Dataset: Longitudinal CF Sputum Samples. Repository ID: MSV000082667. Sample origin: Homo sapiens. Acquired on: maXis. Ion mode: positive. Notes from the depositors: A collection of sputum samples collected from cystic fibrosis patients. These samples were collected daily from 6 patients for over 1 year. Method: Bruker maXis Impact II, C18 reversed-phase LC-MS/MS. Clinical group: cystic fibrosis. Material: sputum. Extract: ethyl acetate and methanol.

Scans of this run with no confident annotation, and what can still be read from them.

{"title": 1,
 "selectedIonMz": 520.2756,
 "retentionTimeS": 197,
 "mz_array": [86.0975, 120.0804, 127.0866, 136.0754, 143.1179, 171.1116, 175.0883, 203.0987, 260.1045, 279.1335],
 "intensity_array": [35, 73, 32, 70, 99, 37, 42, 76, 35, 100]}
Tentative composition C25H38N5O7+. A better scan would help confirm this. Estimated probability 0.72.

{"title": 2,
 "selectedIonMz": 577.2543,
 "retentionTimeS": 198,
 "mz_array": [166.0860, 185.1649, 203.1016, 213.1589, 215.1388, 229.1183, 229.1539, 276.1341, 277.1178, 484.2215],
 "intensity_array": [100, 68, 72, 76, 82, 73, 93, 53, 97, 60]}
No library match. No confident formula.

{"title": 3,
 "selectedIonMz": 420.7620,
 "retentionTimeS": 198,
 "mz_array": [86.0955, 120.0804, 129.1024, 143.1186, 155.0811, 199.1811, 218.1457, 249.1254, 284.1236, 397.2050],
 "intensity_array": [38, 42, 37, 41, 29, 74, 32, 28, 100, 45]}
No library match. No confident formula. Small ions: 155.0811 C7H11N2O2+, 129.1024 C6H13N2O+, 120.0804 C8H10N+.

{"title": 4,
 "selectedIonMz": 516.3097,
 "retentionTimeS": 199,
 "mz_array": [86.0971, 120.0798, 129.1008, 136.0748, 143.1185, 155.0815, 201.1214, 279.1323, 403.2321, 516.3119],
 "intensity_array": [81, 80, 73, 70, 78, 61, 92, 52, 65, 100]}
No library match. No confident formula. Small ions: 155.0815 C7H11N2O2+, 120.0798 C8H10N+.

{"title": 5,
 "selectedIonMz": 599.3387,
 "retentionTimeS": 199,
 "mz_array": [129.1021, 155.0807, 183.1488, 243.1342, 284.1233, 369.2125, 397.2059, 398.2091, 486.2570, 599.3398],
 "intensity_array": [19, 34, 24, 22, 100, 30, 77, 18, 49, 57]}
Ion C27H47N6O9+, likely [M+H]+ of C27H46N6O9; structure open. Estimated probability 0.79.

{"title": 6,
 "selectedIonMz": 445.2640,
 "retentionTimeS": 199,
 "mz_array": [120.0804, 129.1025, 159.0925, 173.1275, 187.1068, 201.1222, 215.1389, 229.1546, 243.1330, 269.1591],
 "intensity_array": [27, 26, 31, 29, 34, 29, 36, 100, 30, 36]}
Ion C20H37N4O7+, likely [M+H]+ of C20H36N4O7; structure open. A better scan would help confirm this. Estimated probability 0.82.

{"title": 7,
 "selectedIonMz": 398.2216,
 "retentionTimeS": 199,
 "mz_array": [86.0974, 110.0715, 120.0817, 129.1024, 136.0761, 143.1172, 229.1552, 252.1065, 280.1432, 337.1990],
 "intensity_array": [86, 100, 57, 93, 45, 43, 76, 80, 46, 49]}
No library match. No confident formula. Small ions: 136.0761 C8H10NO+, 129.1024 C6H13N2O+.

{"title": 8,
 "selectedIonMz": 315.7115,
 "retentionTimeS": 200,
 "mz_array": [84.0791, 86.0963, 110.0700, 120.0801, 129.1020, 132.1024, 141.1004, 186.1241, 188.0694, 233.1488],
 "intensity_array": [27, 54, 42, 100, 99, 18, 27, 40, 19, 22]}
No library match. No confident formula. Small ions: 86.0963 C5H12N+.
